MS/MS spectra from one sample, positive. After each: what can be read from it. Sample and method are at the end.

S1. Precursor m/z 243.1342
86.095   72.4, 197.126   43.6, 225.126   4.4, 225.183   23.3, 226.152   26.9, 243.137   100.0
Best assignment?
Ion C11H19N2O4+, likely [M+H]+ of C11H18N2O4; structure open. Retention 2.3 min.

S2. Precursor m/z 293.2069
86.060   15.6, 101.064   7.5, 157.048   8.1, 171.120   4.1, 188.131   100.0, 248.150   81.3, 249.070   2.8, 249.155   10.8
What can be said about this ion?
Neutral losses: C2H7N to 248.150. Low-mass fragments fit 86.060 C4H8NO+. Retention 2.4 min.

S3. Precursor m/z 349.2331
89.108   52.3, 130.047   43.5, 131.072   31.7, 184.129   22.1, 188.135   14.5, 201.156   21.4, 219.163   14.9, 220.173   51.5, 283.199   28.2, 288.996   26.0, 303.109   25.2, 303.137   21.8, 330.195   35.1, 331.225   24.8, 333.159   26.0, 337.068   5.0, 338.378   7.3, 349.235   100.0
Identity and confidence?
Ion formula probably C21H33O4+. This scan alone may not settle the call. Some main peaks are unassigned, so the spectrum may be mixed. Retention 2.5 min.

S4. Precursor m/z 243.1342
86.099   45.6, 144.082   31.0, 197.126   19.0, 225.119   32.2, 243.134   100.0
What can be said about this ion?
Ion C11H19N2O4+, likely [M+H]+ of C11H18N2O4; structure open. Retention 2.4 min.

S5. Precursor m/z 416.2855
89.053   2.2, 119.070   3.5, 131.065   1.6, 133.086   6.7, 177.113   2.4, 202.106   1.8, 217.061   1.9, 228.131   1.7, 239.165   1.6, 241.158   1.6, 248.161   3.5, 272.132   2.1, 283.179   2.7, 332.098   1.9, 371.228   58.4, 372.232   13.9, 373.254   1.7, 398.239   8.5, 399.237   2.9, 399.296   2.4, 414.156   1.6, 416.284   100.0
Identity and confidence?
Neutral losses: C2H7N to 371.228. Low-mass fragments fit 119.070 C5H11O3+. Retention 2.4 min.

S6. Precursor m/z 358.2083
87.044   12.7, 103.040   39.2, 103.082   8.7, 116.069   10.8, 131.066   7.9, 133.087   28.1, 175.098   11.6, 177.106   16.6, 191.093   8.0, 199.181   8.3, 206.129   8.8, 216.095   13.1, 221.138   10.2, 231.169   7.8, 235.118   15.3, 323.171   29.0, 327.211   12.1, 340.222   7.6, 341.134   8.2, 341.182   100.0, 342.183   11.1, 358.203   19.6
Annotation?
Ion formula probably C15H28N5O5+. (p = 0.57). Retention 2.3 min.
Candidates for C15H27N5O5 [M+H]+, with the chance of each: 14% CC(C)=CCN(CC1CCOC1)C(=N[N+](=O)[O-])N(C)CC(N)C(=O)O; 86% other
Annotated peaks: 341.182 = C15H25N4O5+ loss of NH3; 323.171 = C15H23N4O4+ loss of H2O + NH3; 231.169 = C11H23N2O3+ loss of C4H5N3O2; 206.129 = C11H16N3O+ loss of C4H12N2O4; 199.181 = C11H23N2O+ loss of C4H5N3O4; 133.087 = C6H13O3+; 103.040 = C4H7O3+; 87.044 = C4H7O2+

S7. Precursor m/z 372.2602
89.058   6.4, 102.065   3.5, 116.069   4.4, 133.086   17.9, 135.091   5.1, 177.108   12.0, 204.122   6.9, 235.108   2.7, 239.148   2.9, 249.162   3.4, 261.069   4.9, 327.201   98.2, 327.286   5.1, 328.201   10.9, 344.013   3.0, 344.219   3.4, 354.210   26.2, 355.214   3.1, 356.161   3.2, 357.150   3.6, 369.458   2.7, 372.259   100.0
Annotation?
Neutral losses: C2H7N to 327.201. Low-mass fragments fit 89.058 C4H9O2+. Retention 2.3 min.

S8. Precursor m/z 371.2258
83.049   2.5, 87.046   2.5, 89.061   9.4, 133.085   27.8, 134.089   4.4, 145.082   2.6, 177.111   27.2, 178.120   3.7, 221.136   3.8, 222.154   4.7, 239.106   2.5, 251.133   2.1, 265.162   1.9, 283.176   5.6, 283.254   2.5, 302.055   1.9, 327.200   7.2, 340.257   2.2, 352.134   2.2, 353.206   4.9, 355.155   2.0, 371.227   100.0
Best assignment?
Likely Octaethylene glycol, OCCOCCOCCOCCOCCOCCOCCOCCO (C16H34O9, [M+H]+). (p = 0.82). Retention 2.5 min.
Candidates for C16H34O9 [M+H]+, with the chance of each: 82% Octaethylene glycol, OCCOCCOCCOCCOCCOCCOCCOCCO; 18% other
Annotated peaks: 371.227 = C16H35O9+ precursor; 327.200 = C14H31O8+ loss of C2H4O; 283.176 = C12H27O7+ loss of C4H8O2; 265.162 = C12H25O6+ loss of C4H10O3; 221.136 = C10H21O5+ loss of C6H14O4; 177.111 = C8H17O4+ loss of C8H18O5; 133.085 = C6H13O3+; 89.061 = C4H9O2+; 83.049 = C5H7O+

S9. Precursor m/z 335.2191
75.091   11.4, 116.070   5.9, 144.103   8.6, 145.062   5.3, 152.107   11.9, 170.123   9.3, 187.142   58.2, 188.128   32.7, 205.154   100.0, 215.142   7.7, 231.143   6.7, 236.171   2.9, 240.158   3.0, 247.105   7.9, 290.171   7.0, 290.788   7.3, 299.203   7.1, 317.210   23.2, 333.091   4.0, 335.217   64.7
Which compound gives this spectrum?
Tentatively CC(C)(CO)C(O)C(=O)NCCCNC(=O)C(O)C(C)(C)CO (C15H30N2O6, [M+H]+). (p = 0.65). Retention 2.4 min.
Candidates for C15H30N2O6 [M+H]+, with the chance of each: 65% CC(C)(CO)C(O)C(=O)NCCCNC(=O)C(O)C(C)(C)CO; 6% CC(C)(CO)CC(=O)NCC(O)CNC(=O)C(O)C(C)(C)CO; 29% other
Annotated peaks: 335.217 = C15H31N2O6+ precursor; 317.210 = C15H29N2O5+ loss of H2O; 205.154 = C9H21N2O3+ loss of C6H10O3; 188.128 = C9H18NO3+ loss of C6H13NO3; 187.142 = C9H19N2O2+ loss of C6H12O4; 152.107 = C9H14NO+ loss of C6H17NO5; 145.062 = C5H9N2O3+ loss of C10H22O3; 144.103 = C7H14NO2+ loss of C8H17NO4; 116.070 = C5H10NO2+; 75.091 = C3H11N2+

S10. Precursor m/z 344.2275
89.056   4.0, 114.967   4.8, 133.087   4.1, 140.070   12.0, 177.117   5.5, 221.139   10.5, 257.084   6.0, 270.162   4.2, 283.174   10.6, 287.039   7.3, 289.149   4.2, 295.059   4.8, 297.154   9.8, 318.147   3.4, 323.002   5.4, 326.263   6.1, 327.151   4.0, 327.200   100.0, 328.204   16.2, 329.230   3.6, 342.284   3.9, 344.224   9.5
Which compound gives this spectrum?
heptaethylene glycol, OCCOCCOCCOCCOCCOCCOCCO; C14H30O8, [M+NH4]+. No standard was run. This scan alone may not settle the call. (p = 0.91). Retention 2.2 min.
Candidates for C14H30O8 [M+NH4]+, with the chance of each: 91% heptaethylene glycol, OCCOCCOCCOCCOCCOCCOCCO; 9% other
Annotated peaks: 344.224 = C14H34NO8+ precursor; 327.200 = C14H31O8+ loss of NH3; 283.174 = C12H27O7+ loss of C2H7NO; 133.087 = C6H13O3+

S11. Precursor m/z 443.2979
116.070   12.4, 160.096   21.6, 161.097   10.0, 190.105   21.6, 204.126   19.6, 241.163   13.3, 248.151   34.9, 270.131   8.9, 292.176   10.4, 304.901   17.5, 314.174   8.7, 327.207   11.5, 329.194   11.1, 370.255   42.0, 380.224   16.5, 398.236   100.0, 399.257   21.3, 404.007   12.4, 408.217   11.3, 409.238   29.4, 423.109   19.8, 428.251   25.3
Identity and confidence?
Neutral losses: C2H7N to 398.236. Low-mass fragments fit 116.070 C5H10NO2+. Retention 2.4 min.

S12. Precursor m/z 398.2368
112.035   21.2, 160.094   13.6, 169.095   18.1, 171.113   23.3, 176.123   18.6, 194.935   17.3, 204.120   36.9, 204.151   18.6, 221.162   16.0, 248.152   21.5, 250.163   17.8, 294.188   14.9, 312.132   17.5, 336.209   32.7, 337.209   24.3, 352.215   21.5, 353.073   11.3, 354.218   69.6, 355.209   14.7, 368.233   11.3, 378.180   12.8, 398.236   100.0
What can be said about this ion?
Ion formula C17H36NO9+; adduct and structure open. This scan alone may not settle the call. Some main peaks are unassigned, so the spectrum may be mixed. Retention 2.3 min.

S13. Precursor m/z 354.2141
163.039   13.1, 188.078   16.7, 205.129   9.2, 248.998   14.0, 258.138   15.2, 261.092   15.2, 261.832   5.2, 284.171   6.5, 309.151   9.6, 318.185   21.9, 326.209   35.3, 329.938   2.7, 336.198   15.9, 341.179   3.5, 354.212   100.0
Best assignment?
Ion formula probably C15H32NO8+. This scan alone may not settle the call. Retention 2.4 min.

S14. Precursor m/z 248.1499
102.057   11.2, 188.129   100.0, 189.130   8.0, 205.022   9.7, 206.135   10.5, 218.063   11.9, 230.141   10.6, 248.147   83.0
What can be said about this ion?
Ion C11H22NO5+, likely [M+H]+ of C11H21NO5; structure open. This scan alone may not settle the call. (p = 0.70). Retention 2.5 min.
Annotated peaks: 248.147 = C11H22NO5+ precursor; 230.141 = C11H20NO4+ loss of H2O; 188.129 = C9H18NO3+ loss of C2H4O2

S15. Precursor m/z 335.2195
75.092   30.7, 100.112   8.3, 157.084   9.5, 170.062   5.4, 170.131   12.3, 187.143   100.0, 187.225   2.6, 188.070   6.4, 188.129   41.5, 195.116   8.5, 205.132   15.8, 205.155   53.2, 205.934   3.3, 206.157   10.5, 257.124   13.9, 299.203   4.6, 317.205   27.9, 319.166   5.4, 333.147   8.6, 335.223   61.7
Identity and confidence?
Low-mass fragments fit 100.112 C6H14N+, 75.092 C3H11N2+. Retention 2.3 min.

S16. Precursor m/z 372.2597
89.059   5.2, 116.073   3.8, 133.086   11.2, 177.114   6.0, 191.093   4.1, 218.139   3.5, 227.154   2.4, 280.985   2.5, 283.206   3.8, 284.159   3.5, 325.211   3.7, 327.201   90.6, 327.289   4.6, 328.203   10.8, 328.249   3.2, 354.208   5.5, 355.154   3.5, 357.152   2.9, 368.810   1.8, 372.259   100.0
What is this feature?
Neutral losses: C2H7N to 327.201. Low-mass fragments fit 89.059 C4H9O2+. Retention 2.3 min.

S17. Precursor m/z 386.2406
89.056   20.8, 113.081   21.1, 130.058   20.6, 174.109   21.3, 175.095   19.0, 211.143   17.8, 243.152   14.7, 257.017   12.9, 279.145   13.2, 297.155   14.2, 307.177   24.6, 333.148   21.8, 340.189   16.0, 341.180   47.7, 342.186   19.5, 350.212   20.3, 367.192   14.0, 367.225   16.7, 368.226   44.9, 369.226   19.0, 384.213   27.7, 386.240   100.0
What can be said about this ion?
Ion formula probably C20H33N3NaO3+. This scan alone may not settle the call. (p = 0.69). Retention 2.3 min.
Annotated peaks: 386.240 = C20H33N3NaO3+ precursor; 368.226 = C20H31N3NaO2+ loss of H2O; 341.180 = C18H26N2NaO3+ loss of C2H7N; 340.189 = C19H27NNaO3+ loss of CH6N2; 297.155 = C16H22N2NaO2+ loss of C4H11NO

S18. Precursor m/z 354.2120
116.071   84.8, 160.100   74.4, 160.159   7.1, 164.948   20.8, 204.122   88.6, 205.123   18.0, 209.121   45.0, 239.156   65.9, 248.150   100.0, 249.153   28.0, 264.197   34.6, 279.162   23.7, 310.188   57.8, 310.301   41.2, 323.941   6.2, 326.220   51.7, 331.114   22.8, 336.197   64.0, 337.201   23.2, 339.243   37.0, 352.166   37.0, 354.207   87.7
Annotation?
Ion formula C15H32NO8+; adduct and structure open. This scan alone may not settle the call. Retention 2.2 min.

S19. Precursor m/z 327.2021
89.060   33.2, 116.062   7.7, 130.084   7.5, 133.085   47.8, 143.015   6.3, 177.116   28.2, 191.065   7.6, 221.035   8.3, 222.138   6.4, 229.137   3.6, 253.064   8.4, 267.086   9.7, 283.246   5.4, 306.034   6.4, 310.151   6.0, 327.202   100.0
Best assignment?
heptaethylene glycol, OCCOCCOCCOCCOCCOCCOCCO; C14H30O8, [M+H]+. No standard was run. Retention 2.2 min.

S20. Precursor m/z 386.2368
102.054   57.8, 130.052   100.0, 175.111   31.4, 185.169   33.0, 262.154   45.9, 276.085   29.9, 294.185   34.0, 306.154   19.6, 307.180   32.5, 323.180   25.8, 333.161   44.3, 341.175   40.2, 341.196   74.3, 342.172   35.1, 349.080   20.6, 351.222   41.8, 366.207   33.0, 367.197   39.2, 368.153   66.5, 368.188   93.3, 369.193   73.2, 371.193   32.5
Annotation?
Ion formula probably C20H33N3NaO3+. This scan alone may not settle the call. Retention 2.3 min.

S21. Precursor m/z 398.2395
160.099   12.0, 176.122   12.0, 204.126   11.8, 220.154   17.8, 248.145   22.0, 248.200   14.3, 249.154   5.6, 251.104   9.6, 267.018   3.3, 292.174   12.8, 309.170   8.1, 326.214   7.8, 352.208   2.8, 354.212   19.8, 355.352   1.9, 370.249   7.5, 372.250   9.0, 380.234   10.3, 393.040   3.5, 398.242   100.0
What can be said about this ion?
Ion formula probably C17H36NO9+. This scan alone may not settle the call. Retention 2.3 min.

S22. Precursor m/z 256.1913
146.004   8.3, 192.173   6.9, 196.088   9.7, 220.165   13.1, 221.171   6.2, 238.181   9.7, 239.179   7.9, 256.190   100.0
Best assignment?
Ion formula C14H26NO3+; adduct and structure open. This scan alone may not settle the call. Retention 2.2 min.

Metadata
Organism or sample type: Homo sapiens
Acquired on: maXis
Preparation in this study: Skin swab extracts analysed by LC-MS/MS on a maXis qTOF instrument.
Sample metadata: material: skin swab extract
Study: skin swabs
